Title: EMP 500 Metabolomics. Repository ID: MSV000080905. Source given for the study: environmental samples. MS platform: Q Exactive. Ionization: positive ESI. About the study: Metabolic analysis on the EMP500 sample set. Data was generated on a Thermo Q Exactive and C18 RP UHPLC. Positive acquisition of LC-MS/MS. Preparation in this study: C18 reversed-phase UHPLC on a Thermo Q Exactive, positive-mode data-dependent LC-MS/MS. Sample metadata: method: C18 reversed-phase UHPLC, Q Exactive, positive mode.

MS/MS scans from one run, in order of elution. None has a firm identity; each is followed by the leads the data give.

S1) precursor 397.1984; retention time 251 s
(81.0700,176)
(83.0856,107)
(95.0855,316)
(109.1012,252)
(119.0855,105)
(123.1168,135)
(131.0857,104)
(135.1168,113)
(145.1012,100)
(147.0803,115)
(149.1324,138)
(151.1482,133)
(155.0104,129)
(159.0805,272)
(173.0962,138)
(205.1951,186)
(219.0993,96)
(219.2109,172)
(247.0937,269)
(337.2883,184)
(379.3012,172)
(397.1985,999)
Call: Best ion formula, uncertain: C22H30NaO5+.
Peak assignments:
  81.0700 = C6H9+
  83.0856 = C6H11+
  95.0855 = C7H11+
  109.1012 = C8H13+
  119.0855 = C9H11+
  123.1168 = C9H15+
  131.0857 = C10H11+
  135.1168 = C10H15+
  145.1012 = C11H13+
  147.0803 = C10H11O+
  149.1324 = C11H17+
  151.1482 = C11H19+
  159.0805 = C11H11O+
  173.0962 = C12H13O+
  205.1951 = C15H25+
  219.0993 = C11H16NaO3+
  219.2109 = C16H27+
  247.0937 = C12H16NaO4+
  397.1985 = C22H30NaO5+ (precursor)

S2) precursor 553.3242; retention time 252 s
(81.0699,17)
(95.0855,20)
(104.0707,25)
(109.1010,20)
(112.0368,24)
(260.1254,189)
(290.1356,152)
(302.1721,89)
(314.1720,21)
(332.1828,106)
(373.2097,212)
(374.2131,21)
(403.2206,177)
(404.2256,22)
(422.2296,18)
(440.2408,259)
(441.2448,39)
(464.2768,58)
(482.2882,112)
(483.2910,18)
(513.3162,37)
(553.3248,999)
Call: C30H46N2NaO6+; most likely C30H46N2O6 as [M+Na]+. No structure assigned.
Peak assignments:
  81.0699 = C6H9+
  95.0855 = C7H11+
  104.0707 = C4H10NO2+
  109.1010 = C8H13+
  112.0368 = C3H7NNaO2+
  260.1254 = C13H19NNaO3+
  290.1356 = C14H21NNaO4+
  302.1721 = C16H25NNaO3+
  314.1720 = C17H25NNaO3+
  332.1828 = C17H27NNaO4+
  373.2097 = C19H30N2NaO4+
  403.2206 = C20H32N2NaO5+
  422.2296 = C24H33NNaO4+
  440.2408 = C24H35NNaO5+
  464.2768 = C27H39NNaO4+ (loss of C3H7NO2)
  513.3162 = C29H46NaO6+ (loss of CN2)
  553.3248 = C30H46N2NaO6+ (precursor)

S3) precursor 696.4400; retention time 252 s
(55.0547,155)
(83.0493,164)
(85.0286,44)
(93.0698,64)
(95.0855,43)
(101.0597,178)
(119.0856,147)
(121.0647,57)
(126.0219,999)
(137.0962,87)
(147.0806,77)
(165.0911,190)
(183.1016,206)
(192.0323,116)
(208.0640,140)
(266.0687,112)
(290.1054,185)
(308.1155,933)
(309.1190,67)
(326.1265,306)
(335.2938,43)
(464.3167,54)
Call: Best ion formula, uncertain: C30H66NO16+. This scan alone may not settle the call.

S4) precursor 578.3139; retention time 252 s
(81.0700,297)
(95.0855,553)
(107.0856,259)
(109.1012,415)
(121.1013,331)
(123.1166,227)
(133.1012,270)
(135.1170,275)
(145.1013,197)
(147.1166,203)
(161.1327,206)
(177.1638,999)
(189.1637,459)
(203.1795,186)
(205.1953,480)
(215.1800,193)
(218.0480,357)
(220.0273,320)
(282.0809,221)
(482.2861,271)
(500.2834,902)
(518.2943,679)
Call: Best ion formula, uncertain: C31H48NO7S+. Another ion of the same compound would help confirm this.
Peak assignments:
  81.0700 = C6H9+
  95.0855 = C7H11+
  107.0856 = C8H11+
  109.1012 = C8H13+
  121.1013 = C9H13+
  123.1166 = C9H15+
  133.1012 = C10H13+
  135.1170 = C10H15+
  145.1013 = C11H13+
  147.1166 = C11H15+
  161.1327 = C12H17+
  177.1638 = C13H21+
  189.1637 = C14H21+
  203.1795 = C15H23+
  205.1953 = C15H25+
  215.1800 = C16H23+
  218.0480 = C8H12NO4S+
  220.0273 = C7H10NO5S+
  282.0809 = C13H16NO4S+
  482.2861 = C30H42O3S+•
  500.2834 = C29H42NO4S+ (loss of C2H6O3)
  518.2943 = C29H44NO5S+ (loss of C2H4O2)

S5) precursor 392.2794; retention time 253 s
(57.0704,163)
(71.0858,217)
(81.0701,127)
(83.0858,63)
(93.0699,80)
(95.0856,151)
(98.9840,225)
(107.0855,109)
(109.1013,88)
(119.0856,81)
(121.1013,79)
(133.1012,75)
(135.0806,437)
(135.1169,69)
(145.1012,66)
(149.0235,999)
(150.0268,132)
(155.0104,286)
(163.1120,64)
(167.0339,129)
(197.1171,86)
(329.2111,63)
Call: C23H38NO4+; most likely C23H34O4 as [M+NH4]+. No structure assigned.
Peak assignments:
  57.0704 = C4H9+
  71.0858 = C5H11+
  81.0701 = C6H9+
  83.0858 = C6H11+
  93.0699 = C7H9+
  95.0856 = C7H11+
  107.0855 = C8H11+
  109.1013 = C8H13+
  119.0856 = C9H11+
  121.1013 = C9H13+
  133.1012 = C10H13+
  135.0806 = C9H11O+
  135.1169 = C10H15+
  145.1012 = C11H13+
  149.0235 = C8H5O3+
  163.1120 = C11H15O+
  167.0339 = C8H7O4+
  197.1171 = C11H17O3+
  329.2111 = C21H29O3+ (loss of C2H9NO)

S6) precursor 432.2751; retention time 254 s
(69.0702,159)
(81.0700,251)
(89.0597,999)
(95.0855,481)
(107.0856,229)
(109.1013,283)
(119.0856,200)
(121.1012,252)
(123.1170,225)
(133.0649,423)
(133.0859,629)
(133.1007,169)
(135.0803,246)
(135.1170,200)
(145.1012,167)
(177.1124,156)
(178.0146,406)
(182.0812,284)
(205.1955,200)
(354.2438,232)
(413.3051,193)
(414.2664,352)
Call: Best ion formula, uncertain: C25H38NO5+.
Peak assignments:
  69.0702 = C5H9+
  81.0700 = C6H9+
  95.0855 = C7H11+
  107.0856 = C8H11+
  109.1013 = C8H13+
  119.0856 = C9H11+
  121.1012 = C9H13+
  123.1170 = C9H15+
  133.0649 = C9H9O+
  133.1007 = C10H13+
  135.0803 = C9H11O+
  135.1170 = C10H15+
  145.1012 = C11H13+
  182.0812 = C9H12NO3+
  205.1955 = C15H25+
  354.2438 = C23H32NO2+ (loss of C2H6O3)

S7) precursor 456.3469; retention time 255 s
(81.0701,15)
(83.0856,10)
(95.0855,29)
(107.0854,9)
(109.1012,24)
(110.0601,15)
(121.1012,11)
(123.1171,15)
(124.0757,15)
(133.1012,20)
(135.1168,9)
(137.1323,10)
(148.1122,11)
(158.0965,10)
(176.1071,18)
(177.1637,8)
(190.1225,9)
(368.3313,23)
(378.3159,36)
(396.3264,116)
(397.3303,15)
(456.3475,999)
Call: C29H46NO3+; most likely C29H45NO3 as [M+H]+. No structure assigned.
Peak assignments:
  81.0701 = C6H9+
  83.0856 = C6H11+
  95.0855 = C7H11+
  107.0854 = C8H11+
  109.1012 = C8H13+
  110.0601 = C6H8NO+
  121.1012 = C9H13+
  123.1171 = C9H15+
  124.0757 = C7H10NO+
  133.1012 = C10H13+
  135.1168 = C10H15+
  137.1323 = C10H17+
  148.1122 = C10H14N+
  158.0965 = C11H12N+
  176.1071 = C11H14NO+
  177.1637 = C13H21+
  190.1225 = C12H16NO+
  368.3313 = C26H42N+ (loss of C3H4O3)
  378.3159 = C27H40N+ (loss of C2H6O3)
  396.3264 = C27H42NO+ (loss of C2H4O2)
  456.3475 = C29H46NO3+ (precursor)

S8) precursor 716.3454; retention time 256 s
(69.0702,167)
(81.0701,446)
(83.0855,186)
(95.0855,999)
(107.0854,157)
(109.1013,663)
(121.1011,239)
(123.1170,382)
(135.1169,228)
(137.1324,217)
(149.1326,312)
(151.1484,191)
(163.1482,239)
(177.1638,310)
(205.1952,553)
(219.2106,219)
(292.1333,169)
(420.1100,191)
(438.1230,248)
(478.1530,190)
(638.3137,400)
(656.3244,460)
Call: Losses from the precursor: C2H4O2 to 656.3244. By mass alone: 163.1482 C12H19+, 151.1484 C11H19+, 149.1326 C11H17+, 137.1324 C10H17+, 135.1169 C10H15+, 123.1170 C9H15+, 121.1011 C9H13+, 109.1013 C8H13+, 107.0854 C8H11+, 95.0855 C7H11+, 83.0855 C6H11+, 81.0701 C6H9+, 69.0702 C5H9+. Formula candidates: C38H54NO10S+ (score 0.50, explains 100%).

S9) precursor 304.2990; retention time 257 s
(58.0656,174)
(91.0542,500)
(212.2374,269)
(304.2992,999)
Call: [M]+ of C21H38N; probably Benzododecinium, CCCCCCCCCCCC[N+](C)(C)Cc1ccccc1 or a near isomer.
Peak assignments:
  58.0656 = C3H8N+
  91.0542 = C7H7+
  212.2374 = C14H30N+ (loss of C7H8)
  304.2992 = C21H38N+ (precursor)
Possible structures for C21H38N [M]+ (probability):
  Benzododecinium, CCCCCCCCCCCC[N+](C)(C)Cc1ccccc1: 0.70
  not listed: 0.30

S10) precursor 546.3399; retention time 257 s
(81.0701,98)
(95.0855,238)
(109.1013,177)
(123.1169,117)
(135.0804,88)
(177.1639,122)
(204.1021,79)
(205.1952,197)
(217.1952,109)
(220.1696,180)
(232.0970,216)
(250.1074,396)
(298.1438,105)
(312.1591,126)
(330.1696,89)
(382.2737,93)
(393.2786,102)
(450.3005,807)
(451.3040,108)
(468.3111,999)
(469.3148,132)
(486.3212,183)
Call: C31H48NO7+; most likely C31H47NO7 as [M+H]+. No structure assigned. This scan alone may not settle the call.
Peak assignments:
  81.0701 = C6H9+
  95.0855 = C7H11+
  109.1013 = C8H13+
  123.1169 = C9H15+
  135.0804 = C9H11O+
  177.1639 = C13H21+
  204.1021 = C12H14NO2+
  205.1952 = C15H25+
  217.1952 = C16H25+
  220.1696 = C14H22NO+
  232.0970 = C13H14NO3+
  250.1074 = C13H16NO4+
  298.1438 = C18H20NO3+
  312.1591 = C19H22NO3+
  330.1696 = C19H24NO4+
  382.2737 = C25H36NO2+
  393.2786 = C27H37O2+
  450.3005 = C29H40NO3+ (loss of C2H8O4)
  468.3111 = C29H42NO4+ (loss of C2H6O3)
  486.3212 = C29H44NO5+ (loss of C2H4O2)

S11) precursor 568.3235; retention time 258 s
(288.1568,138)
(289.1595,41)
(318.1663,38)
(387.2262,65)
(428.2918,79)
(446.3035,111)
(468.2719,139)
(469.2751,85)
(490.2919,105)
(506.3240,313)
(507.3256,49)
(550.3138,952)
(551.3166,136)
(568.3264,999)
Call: Best ion formula, uncertain: C31H47NNaO7+.
Peak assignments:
  288.1568 = C15H23NNaO3+
  318.1663 = C16H25NNaO4+
  428.2918 = C28H39NNaO+
  468.2719 = C26H39NNaO5+
  490.2919 = C29H41NNaO4+ (loss of C2H6O3)
  506.3240 = C30H45NNaO4+ (loss of CH2O3)
  550.3138 = C31H45NNaO6+ (loss of H2O)
  568.3264 = C31H47NNaO7+ (precursor)

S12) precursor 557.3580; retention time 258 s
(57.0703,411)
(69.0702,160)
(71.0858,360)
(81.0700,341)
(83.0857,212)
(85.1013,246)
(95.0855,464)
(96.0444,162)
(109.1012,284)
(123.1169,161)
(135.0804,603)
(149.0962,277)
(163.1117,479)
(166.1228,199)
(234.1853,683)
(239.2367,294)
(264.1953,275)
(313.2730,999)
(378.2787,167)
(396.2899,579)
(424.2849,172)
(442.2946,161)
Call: C32H49N2O6+; most likely C32H48N2O6 as [M+H]+. No structure assigned. This scan alone may not settle the call.
Peak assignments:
  57.0703 = C4H9+
  69.0702 = C5H9+
  71.0858 = C5H11+
  81.0700 = C6H9+
  83.0857 = C6H11+
  85.1013 = C6H13+
  95.0855 = C7H11+
  96.0444 = C5H6NO+
  109.1012 = C8H13+
  123.1169 = C9H15+
  135.0804 = C9H11O+
  149.0962 = C10H13O+
  163.1117 = C11H15O+
  166.1228 = C10H16NO+
  234.1853 = C15H24NO+
  239.2367 = C16H31O+
  264.1953 = C16H26NO2+
  313.2730 = C19H37O3+
  378.2787 = C26H36NO+
  396.2899 = C26H38NO2+
  424.2849 = C27H38NO3+
  442.2946 = C27H40NO4+

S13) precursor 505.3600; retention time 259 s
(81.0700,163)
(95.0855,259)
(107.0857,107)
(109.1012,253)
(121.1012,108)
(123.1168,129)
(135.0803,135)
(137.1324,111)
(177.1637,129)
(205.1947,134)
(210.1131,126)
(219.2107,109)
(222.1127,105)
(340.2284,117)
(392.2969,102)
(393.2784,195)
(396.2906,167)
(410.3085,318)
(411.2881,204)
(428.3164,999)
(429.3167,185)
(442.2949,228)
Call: By mass alone: 137.1324 C10H17+, 123.1168 C9H15+, 121.1012 C9H13+, 109.1012 C8H13+, 107.0857 C8H11+, 95.0855 C7H11+, 81.0700 C6H9+.

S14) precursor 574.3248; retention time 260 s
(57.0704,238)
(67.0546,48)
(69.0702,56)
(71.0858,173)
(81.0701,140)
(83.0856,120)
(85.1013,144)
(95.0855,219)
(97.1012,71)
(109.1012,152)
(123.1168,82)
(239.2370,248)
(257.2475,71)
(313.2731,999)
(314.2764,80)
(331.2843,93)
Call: Tentatively the lipid SQMG 16:0 (C25H48O11S, [M+NH4]+).
Peak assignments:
  57.0704 = C4H9+
  67.0546 = C5H7+
  69.0702 = C5H9+
  71.0858 = C5H11+
  81.0701 = C6H9+
  83.0856 = C6H11+
  85.1013 = C6H13+
  95.0855 = C7H11+
  97.1012 = C7H13+
  109.1012 = C8H13+
  123.1168 = C9H15+
  239.2370 = C16H31O+
  257.2475 = C16H33O2+
  313.2731 = C19H37O3+
  331.2843 = C19H39O4+

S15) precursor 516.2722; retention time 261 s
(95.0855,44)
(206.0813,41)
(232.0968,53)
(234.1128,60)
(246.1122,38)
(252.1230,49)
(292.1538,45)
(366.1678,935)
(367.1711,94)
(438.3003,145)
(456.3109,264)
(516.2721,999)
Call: C30H39NNaO5+; most likely C30H39NO5 as [M+Na]+. No structure assigned. Another ion of the same compound would help confirm this.
Peak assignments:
  95.0855 = C7H11+
  206.0813 = C11H12NO3+
  232.0968 = C13H14NO3+
  234.1128 = C13H16NO3+
  246.1122 = C14H16NO3+
  252.1230 = C13H18NO4+
  292.1538 = C16H22NO4+
  366.1678 = C20H25NNaO4+
  516.2721 = C30H39NNaO5+ (precursor)
